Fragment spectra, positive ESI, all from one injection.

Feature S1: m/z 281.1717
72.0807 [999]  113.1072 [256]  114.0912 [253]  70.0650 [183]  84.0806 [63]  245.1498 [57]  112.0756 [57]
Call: Tentative composition C11H25N2O6+. Another ion of the same compound would help confirm this. (p = 0.60). Elutes at 0.7 min.
Peaks:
- 70.0650 = C4H8N+
- 72.0807 = C4H10N+
- 84.0806 = C5H10N+ loss of C6H15NO6
- 112.0756 = C6H10NO+ loss of C5H15NO5
- 113.1072 = C6H13N2+ loss of C5H12O6
- 114.0912 = C6H12NO+ loss of C5H13NO5
- 245.1498 = C11H21N2O4+ loss of 2 H2O

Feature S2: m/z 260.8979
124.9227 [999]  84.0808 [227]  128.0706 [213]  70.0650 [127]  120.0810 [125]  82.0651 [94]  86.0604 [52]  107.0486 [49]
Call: No annotation. Elutes at 0.8 min.

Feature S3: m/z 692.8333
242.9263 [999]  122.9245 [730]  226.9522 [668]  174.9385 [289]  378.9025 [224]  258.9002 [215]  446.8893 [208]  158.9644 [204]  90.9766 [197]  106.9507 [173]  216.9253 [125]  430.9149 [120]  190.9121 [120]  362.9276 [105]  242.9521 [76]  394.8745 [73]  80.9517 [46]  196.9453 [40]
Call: Likely inorganic or metal-containing ion. (p = 0.65). Elutes at 0.8 min.

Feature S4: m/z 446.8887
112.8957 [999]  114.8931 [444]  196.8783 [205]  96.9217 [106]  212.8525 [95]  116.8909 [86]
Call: Likely inorganic or metal-containing ion. (p = 0.80). Elutes at 0.8 min.

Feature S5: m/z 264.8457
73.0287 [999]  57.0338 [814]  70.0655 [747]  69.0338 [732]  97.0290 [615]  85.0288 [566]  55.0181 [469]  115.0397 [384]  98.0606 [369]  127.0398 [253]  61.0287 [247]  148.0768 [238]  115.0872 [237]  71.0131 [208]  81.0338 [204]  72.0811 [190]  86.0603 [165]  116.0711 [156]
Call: Small ions: 61.0287 C2H5O2+, 57.0338 C3H5O+, 55.0181 C3H3O+. Elutes at 0.8 min.

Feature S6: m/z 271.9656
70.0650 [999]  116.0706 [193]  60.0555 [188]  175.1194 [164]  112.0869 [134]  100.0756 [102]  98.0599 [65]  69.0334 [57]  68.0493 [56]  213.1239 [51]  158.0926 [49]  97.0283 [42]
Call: Small ions: 70.0650 C4H8N+, 69.0334 C4H5O+, 68.0493 C4H6N+. Elutes at 0.8 min.

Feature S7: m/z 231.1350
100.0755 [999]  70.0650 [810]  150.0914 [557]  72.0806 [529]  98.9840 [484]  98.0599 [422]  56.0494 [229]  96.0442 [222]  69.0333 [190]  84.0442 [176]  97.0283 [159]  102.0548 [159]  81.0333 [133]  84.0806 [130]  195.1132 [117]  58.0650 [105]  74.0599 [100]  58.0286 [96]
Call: Tentative composition C10H19N2O4+. The call may need more than this one scan. (p = 0.73). Elutes at 0.8 min.
Peaks:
- 56.0494 = C3H6N+ loss of C7H13NO4
- 58.0286 = C2H4NO+ loss of C8H15NO3
- 58.0650 = C3H8N+ loss of C7H11NO4
- 69.0333 = C4H5O+ loss of C6H14N2O3
- 70.0650 = C4H8N+ loss of C6H11NO4
- 72.0806 = C4H10N+ loss of C6H9NO4
- 74.0599 = C3H8NO+ loss of C7H11NO3
- 81.0333 = C5H5O+ loss of C5H14N2O3
- 84.0442 = C4H6NO+ loss of C6H13NO3
- 84.0806 = C5H10N+ loss of C5H9NO4
- 96.0442 = C5H6NO+ loss of C5H13NO3
- 97.0283 = C5H5O2+ loss of C5H14N2O2
- 98.0599 = C5H8NO+ loss of C5H11NO3
- 100.0755 = C5H10NO+ loss of C5H9NO3
- 102.0548 = C4H8NO2+ loss of C6H11NO2
- 150.0914 = C9H12NO+ loss of CH7NO3
- 195.1132 = C10H15N2O2+ loss of 2 H2O

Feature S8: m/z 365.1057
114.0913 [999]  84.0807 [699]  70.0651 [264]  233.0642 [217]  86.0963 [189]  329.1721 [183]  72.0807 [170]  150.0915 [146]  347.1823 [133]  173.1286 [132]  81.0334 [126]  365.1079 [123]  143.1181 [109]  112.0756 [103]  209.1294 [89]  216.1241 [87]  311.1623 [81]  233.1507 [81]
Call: Small ions: 150.0915 C9H12NO+, 143.1181 C7H15N2O+, 114.0913 C6H12NO+, 112.0756 C6H10NO+, 86.0963 C5H12N+, 84.0807 C5H10N+, 81.0334 C5H5O+, 72.0807 C4H10N+, 70.0651 C4H8N+. Elutes at 0.8 min.

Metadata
Organism or sample type: Burkholderia
MS platform: Orbitrap ID-X
Study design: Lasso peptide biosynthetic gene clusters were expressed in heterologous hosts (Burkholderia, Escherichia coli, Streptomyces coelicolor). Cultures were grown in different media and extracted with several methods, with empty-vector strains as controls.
Medium: M20
Extract: butanol
Method: Orbitrap ID-X LC-MS/MS
Project: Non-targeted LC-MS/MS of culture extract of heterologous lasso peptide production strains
